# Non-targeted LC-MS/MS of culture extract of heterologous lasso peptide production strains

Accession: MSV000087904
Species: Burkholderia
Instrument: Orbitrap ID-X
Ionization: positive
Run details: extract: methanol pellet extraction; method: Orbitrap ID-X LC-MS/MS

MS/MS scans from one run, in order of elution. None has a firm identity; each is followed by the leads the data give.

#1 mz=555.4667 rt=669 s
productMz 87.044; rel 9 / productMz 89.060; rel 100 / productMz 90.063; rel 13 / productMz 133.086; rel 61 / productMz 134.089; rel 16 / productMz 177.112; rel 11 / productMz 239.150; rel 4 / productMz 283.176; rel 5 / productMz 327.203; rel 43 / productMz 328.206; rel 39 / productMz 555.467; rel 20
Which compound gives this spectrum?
C29H64NO8+; most likely C29H60O8 as [M+NH4]+. No structure assigned. The selected precursor is its M+1 isotope peak.

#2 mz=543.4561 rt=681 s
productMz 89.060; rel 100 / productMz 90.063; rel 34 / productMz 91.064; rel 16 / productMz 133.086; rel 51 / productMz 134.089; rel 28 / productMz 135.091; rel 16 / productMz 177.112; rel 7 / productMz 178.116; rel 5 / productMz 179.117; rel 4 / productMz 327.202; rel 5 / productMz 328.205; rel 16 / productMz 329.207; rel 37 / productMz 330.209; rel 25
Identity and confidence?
Low-mass fragments fit 89.060 C4H9O2+.

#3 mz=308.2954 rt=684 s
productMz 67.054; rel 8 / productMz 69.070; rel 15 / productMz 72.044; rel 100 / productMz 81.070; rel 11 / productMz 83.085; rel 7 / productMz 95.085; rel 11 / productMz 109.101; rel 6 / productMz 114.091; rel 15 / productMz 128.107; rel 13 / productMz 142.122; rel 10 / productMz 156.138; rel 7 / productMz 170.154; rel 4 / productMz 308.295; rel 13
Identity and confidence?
Tentatively the lipid FA 18:2 amide of dimethylamine (C20H37NO, [M+H]+).
Peak formulas, by exact mass: 67.054: C5H7+; 69.070: C5H9+; 72.044: C3H6NO+; 81.070: C6H9+; 83.085: C6H11+; 95.085: C7H11+; 109.101: C8H13+; 114.091: C6H12NO+; 128.107: C7H14NO+; 142.122: C8H16NO+; 156.138: C9H18NO+; 170.154: C10H20NO+; 308.295: precursor
